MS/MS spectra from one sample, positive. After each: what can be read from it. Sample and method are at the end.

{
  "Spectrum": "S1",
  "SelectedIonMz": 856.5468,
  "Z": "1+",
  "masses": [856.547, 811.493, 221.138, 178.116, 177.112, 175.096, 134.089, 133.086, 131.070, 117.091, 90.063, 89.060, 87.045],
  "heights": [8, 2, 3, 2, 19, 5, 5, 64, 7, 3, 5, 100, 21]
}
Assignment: Ion formula probably C38H82NO19+. Class: Organooxygen compounds. Confidence 0.66. Retention 2.8 min.
Candidates for C38H78O19 [M+NH4]+, with the chance of each: CCC(CO)(COCCOCCOCCOCCOCCOCCOCCOCCO)COCCOCCOCCOCCOCCOCCOCCOCCO (in silico), p=0.08; OCCOCCOCCOCCOCCOCCOCCOCCOCCCCOCCOCCOCCOCCOCCOCCOCCOCCOCCO, p=0.04; not listed, p=0.88

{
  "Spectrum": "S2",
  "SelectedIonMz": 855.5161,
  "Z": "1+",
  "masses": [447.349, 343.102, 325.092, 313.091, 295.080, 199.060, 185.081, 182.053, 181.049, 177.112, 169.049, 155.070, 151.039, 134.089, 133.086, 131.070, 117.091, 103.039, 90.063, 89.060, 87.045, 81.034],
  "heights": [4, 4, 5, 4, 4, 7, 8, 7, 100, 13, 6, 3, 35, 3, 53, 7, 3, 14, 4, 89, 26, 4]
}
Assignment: Ion formula probably C38H79O20+. This ion alone may not settle the call. Confidence 0.85. Retention 2.9 min.

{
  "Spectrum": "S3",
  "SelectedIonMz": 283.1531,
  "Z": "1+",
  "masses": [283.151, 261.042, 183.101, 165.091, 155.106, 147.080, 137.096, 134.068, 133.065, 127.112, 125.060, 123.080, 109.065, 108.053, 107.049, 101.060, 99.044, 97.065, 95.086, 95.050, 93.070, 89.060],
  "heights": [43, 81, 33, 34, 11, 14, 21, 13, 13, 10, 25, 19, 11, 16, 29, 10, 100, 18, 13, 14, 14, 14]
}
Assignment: Mass differences fit C6H10O4 to 137.096. Small ions: 125.060 C7H9O2+, 107.049 C7H7O+, 99.044 C5H7O2+. Retention 2.8 min.

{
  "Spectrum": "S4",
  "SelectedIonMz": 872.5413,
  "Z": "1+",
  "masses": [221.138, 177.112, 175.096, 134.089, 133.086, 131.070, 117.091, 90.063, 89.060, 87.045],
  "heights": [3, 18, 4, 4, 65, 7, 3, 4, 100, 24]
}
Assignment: Fragment formulas: 175.096 C8H15O4+, 131.070 C6H11O3+, 89.060 C4H9O2+, 87.045 C4H7O2+. Likely OCCOCCOCCOCCOCCOCCOCCOCCOCCOCCOCCOCCOCCOCCOCCOCCOCCOCCOCCO (C38H78O20, [M+NH4]+). Class: Organooxygen compounds. Confidence 0.73. Retention 2.8 min.
Candidates for C38H78O20 [M+NH4]+, with the chance of each: OCCOCCOCCOCCOCCOCCOCCOCCOCCOCCOCCOCCOCCOCCOCCOCCOCCOCCOCCO, p=0.73; not listed, p=0.27

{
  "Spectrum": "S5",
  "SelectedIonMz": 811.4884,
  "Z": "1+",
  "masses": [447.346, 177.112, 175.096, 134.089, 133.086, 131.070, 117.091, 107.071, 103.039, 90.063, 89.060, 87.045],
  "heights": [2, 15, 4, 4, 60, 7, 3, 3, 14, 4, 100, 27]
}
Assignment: Ion formula probably C36H75O19+. Class: Organooxygen compounds. Confidence 0.73. Retention 2.8 min.

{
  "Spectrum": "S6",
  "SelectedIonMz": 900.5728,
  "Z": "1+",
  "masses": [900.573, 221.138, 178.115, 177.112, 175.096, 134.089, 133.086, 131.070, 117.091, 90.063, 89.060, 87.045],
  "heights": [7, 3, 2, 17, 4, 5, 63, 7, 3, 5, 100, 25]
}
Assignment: Ion formula probably C40H86NO20+. Confidence 0.51. Retention 2.9 min.

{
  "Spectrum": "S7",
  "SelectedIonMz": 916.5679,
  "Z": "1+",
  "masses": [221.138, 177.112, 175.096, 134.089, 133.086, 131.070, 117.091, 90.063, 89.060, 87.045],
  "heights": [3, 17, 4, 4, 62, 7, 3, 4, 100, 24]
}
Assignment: Likely OCCOCCOCCOCCOCCOCCOCCOCCOCCOCCOCCOCCOCCOCCOCCOCCOCCOCCOCCOCCO (C40H82O21, [M+NH4]+). Class: Organooxygen compounds. Confidence 0.77. Retention 2.9 min.
Candidates for C40H82O21 [M+NH4]+, with the chance of each: OCCOCCOCCOCCOCCOCCOCCOCCOCCOCCOCCOCCOCCOCCOCCOCCOCCOCCOCCOCCO, p=0.77; not listed, p=0.23

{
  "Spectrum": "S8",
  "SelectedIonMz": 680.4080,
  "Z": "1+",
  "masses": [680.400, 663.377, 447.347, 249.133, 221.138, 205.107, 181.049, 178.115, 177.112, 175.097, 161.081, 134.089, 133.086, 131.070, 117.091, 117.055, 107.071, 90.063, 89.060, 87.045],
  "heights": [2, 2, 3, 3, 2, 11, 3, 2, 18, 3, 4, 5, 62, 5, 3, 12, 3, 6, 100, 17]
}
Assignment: Assigned ions: 89.060 C4H9O2+, 87.045 C4H7O2+. Ion C29H62NO16+, likely [M+NH4]+ of C29H58O16; structure open. Class: Carboxylic acids and derivatives. Confidence 0.84. Retention 2.8 min.
Candidates for C29H58O16 [M+NH4]+, with the chance of each: O=C(O)CCOCCOCCOCCOCCOCCOCCOCCOCCOCCOCCOCCOCCOCCO, p=0.21; COC(=O)COCCOCCOCCOCCOCCOCCOCCOCCOCCOCCOCCOCCOCCO, p=0.11; O=COCCOCCOCCOCCOCCOCCOCCOCCOCCOCCOCCOCCOCCOCCO (in silico), p=0.04; not listed, p=0.64

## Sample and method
Source given for the study: drinking fountain
Acquired on: Q Exactive
Preparation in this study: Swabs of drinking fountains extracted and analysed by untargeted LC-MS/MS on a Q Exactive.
Material: drinking fountain swab
Setting: public drinking fountain
Data set: Wide MS Course Human Habitat Group 5
Repository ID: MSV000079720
